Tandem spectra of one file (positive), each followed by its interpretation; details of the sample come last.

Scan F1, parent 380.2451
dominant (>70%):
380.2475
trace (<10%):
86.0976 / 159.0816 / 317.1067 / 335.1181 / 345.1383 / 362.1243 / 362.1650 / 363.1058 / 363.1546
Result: Ion formula C21H34NO5+; adduct and structure open. Observed at 4.4 min.

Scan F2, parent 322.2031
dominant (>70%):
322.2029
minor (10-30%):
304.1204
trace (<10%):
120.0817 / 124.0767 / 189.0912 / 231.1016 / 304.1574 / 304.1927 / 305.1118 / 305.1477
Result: Ion formula probably C18H28NO4+. Observed at 4.4 min.

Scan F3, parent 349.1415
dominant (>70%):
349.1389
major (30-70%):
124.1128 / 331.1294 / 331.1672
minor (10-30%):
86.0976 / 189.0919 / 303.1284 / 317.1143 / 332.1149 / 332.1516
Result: Likely metal adduct ion. (p = 0.52). Observed at 4.4 min.

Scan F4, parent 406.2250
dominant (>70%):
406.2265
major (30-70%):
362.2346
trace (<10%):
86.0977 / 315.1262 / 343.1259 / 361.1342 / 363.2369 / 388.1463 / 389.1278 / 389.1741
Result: Ion formula probably C22H32NO6+. This scan alone may not settle the call. (p = 0.88). Observed at 4.4 min.
Peak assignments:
362.2346 C21H32NO4+
406.2265 C22H32NO6+ precursor

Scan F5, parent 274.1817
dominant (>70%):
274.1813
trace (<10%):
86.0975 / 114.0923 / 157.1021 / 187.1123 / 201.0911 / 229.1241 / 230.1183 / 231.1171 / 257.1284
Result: Ion formula probably C17H24NO2+. (p = 0.52). Observed at 4.4 min.
Peak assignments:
86.0975 C5H12N+
114.0923 C6H12NO+
157.1021 C12H13+
187.1123 C13H15O+
201.0911 C13H13O2+
229.1241 C15H17O2+
230.1183 C14H16NO2+
274.1813 C17H24NO2+ precursor

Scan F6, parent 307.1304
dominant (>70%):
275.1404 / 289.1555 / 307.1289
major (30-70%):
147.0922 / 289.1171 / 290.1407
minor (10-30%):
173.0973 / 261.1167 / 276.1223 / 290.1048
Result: Ion formula probably C15H19N2O5+. This scan alone may not settle the call. (p = 0.70). Observed at 4.4 min.
Peak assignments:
147.0922 C9H11N2+
173.0973 C12H13O+
290.1048 C15H16NO5+
307.1289 C15H19N2O5+ precursor

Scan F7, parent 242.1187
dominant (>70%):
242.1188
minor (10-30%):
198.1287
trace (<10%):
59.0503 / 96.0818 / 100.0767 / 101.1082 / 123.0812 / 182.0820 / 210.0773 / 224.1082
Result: Likely formula C15H15NO2 ([M+H]+, ion C15H16NO2+). (p = 0.78). Observed at 4.5 min.
Peak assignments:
59.0503 C3H7O+
96.0818 C6H10N+
100.0767 C5H10NO+
198.1287 C14H16N+
224.1082 C15H14NO+
242.1188 C15H16NO2+ precursor

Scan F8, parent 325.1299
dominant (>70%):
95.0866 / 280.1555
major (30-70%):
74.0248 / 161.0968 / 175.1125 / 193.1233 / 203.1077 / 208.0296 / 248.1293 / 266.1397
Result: Ion formula probably C16H21O7+. This scan alone may not settle the call. Observed at 4.5 min.

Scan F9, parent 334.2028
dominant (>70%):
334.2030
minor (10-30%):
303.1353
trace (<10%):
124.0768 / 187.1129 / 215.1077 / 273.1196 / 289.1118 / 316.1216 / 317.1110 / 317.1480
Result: Ion formula C19H28NO4+; adduct and structure open. (p = 0.90). Observed at 4.5 min.
Peak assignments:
187.1129 C13H15O+
215.1077 C14H15O2+
334.2030 C19H28NO4+ precursor

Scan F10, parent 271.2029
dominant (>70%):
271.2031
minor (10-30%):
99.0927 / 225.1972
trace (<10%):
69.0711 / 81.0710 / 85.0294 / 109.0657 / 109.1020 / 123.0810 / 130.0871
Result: Likely formula C14H26N2O3 ([M+H]+, ion C14H27N2O3+). (p = 0.85). Observed at 4.5 min.
Peak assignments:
69.0711 C5H9+
81.0710 C6H9+
85.0294 C4H5O2+
99.0927 C5H11N2+
109.0657 C7H9O+
109.1020 C8H13+
130.0871 C6H12NO2+
225.1972 C13H25N2O+
271.2031 C14H27N2O3+ precursor

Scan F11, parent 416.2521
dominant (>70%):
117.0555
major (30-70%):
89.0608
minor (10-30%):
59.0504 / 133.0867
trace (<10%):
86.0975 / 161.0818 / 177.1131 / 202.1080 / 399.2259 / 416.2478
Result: Tentatively COC(=O)COCCOCCOCCOCCOCCOCCOCCO (C17H34O10, [M+NH4]+). Likely class: Carboxylic acids and derivatives. (p = 0.68). Observed at 4.5 min.
Candidates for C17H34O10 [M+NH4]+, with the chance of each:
0.68 COC(=O)COCCOCCOCCOCCOCCOCCOCCO
0.04 O=C(O)CCOCCOCCOCCOCCOCCOCCOCCO
0.28 not listed
Peak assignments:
59.0504 C3H7O+
89.0608 C4H9O2+
117.0555 C5H9O3+
161.0818 C7H13O4+
177.1131 C8H17O4+
202.1080 C9H16NO4+
399.2259 C17H35O10+
416.2478 C17H38NO10+ precursor

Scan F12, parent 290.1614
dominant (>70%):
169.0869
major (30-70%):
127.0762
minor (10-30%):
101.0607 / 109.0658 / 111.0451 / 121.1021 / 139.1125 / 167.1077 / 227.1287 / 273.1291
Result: Likely formula C13H20O6 ([M+NH4]+, ion C13H24NO6+). (p = 0.89). Observed at 4.5 min.
Candidates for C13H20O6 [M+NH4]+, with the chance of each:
0.05 6,8-dioxotridecanedioic acid, O=C(O)CCCCC(=O)CC(=O)CCCCC(=O)O
0.03 CCC1CC(=O)OC(C)CC(=O)OC(C)CC(=O)O1
0.03 CC(C)(CC(=O)CC(=O)CC(C)(C)C(=O)O)C(=O)O (in silico)
0.89 not listed
Peak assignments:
101.0607 C5H9O2+
109.0658 C7H9O+
111.0451 C6H7O2+
127.0762 C7H11O2+
139.1125 C9H15O+
167.1077 C10H15O2+
169.0869 C9H13O3+
227.1287 C12H19O4+

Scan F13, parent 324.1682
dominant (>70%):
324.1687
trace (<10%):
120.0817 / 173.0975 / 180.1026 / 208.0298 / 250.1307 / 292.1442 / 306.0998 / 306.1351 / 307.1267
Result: Low-mass fragments fit 120.0817 C8H10N+. Observed at 4.6 min.

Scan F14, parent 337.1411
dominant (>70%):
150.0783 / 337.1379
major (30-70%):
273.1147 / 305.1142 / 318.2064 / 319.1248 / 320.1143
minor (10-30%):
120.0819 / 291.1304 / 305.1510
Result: Ion formula probably C16H21N2O6+. This scan alone may not settle the call. (p = 0.71). Observed at 4.6 min.
Peak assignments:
120.0819 C8H10N+
305.1142 C15H17N2O5+
320.1143 C16H18NO6+
337.1379 C16H21N2O6+ precursor

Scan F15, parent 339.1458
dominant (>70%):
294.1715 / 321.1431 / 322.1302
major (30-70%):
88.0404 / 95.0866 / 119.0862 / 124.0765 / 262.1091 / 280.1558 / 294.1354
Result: Likely formula C17H22O7 ([M+H]+, ion C17H23O7+). Observed at 4.6 min.

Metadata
Listed for the study as a whole: Synechococcus, environmental samples
MS platform: Q Exactive
Method: Pos mode, MS2
Title: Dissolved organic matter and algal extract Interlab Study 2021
